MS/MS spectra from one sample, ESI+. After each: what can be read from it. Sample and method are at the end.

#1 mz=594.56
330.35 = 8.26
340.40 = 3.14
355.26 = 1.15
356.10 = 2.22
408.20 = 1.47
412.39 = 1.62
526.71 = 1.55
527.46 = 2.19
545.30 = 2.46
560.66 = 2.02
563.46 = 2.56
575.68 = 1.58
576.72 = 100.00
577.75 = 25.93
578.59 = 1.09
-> Reads as inorganic or metal-containing ion. A better scan would help confirm this. Estimated probability 0.78. Observed at 6285 s. Energy setting: 35.

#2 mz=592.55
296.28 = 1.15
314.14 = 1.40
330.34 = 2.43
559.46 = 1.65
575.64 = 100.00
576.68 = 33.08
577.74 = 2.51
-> Reads as inorganic or metal-containing ion. Estimated probability 0.65. Observed at 6075 s. Energy setting: 35.

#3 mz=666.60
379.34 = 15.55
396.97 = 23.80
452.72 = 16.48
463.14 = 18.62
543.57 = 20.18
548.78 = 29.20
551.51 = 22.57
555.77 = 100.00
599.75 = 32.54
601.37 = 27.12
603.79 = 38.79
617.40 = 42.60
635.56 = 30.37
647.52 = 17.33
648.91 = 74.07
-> Reads as inorganic or metal-containing ion. Estimated probability 0.65. Observed at 6172 s. Energy setting: 35.

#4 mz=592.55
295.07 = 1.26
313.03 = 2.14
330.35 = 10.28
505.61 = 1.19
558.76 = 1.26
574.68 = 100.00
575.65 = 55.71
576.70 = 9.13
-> Reads as inorganic or metal-containing ion. A better scan would help confirm this. Estimated probability 0.78. Observed at 6069 s. Energy setting: 35.

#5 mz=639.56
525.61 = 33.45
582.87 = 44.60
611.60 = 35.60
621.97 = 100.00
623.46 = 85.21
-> Reads as inorganic or metal-containing ion. Estimated probability 0.65. Observed at 5983 s. Energy setting: 35.

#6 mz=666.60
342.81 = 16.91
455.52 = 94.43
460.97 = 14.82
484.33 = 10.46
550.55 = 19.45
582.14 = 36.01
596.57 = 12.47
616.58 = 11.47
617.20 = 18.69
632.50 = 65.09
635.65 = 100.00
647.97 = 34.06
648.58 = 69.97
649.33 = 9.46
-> Reads as inorganic or metal-containing ion. Estimated probability 0.65. Observed at 6150 s. Energy setting: 35.

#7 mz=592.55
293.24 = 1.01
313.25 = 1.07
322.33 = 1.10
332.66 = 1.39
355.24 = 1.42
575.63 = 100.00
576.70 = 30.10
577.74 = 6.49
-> Reads as inorganic or metal-containing ion. Estimated probability 0.65. Observed at 6076 s. Energy setting: 35.

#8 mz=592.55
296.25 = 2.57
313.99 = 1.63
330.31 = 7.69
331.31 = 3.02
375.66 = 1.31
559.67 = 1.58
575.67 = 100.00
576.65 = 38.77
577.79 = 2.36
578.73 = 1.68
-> Reads as inorganic or metal-containing ion. Estimated probability 0.65. Observed at 6078 s. Energy setting: 35.

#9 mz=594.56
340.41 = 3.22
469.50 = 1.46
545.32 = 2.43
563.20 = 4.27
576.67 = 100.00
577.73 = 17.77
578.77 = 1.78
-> Reads as inorganic or metal-containing ion. A better scan would help confirm this. Estimated probability 0.78. Observed at 6287 s. Energy setting: 35.

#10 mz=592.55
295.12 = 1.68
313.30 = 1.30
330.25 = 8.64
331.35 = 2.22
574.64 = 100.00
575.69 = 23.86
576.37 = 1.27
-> Reads as inorganic or metal-containing ion. A better scan would help confirm this. Estimated probability 0.78. Observed at 6065 s. Energy setting: 35.

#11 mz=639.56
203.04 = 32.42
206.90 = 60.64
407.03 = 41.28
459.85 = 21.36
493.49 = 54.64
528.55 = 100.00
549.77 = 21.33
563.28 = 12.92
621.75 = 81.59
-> Reads as inorganic or metal-containing ion. Estimated probability 0.65. Observed at 5947 s. Energy setting: 35.

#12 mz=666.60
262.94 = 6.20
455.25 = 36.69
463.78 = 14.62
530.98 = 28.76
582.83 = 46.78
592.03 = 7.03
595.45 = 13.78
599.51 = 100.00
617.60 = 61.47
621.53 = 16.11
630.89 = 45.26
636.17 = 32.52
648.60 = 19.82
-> Reads as inorganic or metal-containing ion. Estimated probability 0.65. Observed at 5998 s. Energy setting: 35.

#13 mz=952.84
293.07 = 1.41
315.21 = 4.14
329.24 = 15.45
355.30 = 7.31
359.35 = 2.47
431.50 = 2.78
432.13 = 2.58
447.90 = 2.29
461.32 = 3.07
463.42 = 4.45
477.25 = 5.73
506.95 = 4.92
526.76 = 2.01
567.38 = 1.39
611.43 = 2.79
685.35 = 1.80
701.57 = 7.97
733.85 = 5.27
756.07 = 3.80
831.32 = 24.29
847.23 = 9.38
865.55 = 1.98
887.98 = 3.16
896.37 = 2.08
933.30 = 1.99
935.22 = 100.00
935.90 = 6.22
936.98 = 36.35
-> Tentative composition C62H111O6+. What was isolated is the M+1 isotope of that ion. The spectrum may be mixed. Observed at 6086 s. Energy setting: 35.

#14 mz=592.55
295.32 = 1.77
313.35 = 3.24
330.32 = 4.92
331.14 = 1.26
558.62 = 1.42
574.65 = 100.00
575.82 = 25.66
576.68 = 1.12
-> Reads as inorganic or metal-containing ion. Estimated probability 0.65. Observed at 6067 s. Energy setting: 35.

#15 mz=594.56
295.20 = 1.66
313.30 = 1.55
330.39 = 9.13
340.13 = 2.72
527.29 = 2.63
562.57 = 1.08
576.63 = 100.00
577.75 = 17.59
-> Reads as inorganic or metal-containing ion. A better scan would help confirm this. Estimated probability 0.78. Observed at 6289 s. Energy setting: 35.

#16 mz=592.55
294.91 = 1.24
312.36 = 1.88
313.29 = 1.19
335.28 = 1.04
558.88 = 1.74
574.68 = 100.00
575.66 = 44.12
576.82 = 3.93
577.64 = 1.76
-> Reads as inorganic or metal-containing ion. Estimated probability 0.65. Observed at 6067 s. Energy setting: 35.

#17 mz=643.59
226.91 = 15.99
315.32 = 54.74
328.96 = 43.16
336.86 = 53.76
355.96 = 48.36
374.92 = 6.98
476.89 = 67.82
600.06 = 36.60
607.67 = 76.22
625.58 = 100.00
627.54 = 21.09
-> Reads as inorganic or metal-containing ion. Estimated probability 0.65. Observed at 6008 s. Energy setting: 35.

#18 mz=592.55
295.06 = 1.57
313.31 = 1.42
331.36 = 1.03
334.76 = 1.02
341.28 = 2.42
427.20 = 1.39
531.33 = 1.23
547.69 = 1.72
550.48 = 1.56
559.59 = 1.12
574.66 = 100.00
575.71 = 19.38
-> Reads as inorganic or metal-containing ion. A better scan would help confirm this. Estimated probability 0.78. Observed at 6064 s. Energy setting: 35.

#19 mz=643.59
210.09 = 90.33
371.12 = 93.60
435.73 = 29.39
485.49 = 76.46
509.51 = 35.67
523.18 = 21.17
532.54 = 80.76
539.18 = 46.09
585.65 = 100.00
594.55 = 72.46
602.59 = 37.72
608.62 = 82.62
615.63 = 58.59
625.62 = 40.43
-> Reads as inorganic or metal-containing ion. Estimated probability 0.65. Observed at 5958 s. Energy setting: 35.

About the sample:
Listed for the study as a whole: food metagenome, blank sample
Acquired on: LTQ-FT (Thermo Fisher Scientific)
Sample metadata: organism: food metagenome; food: Lactic acid bacteria beverages
Dataset: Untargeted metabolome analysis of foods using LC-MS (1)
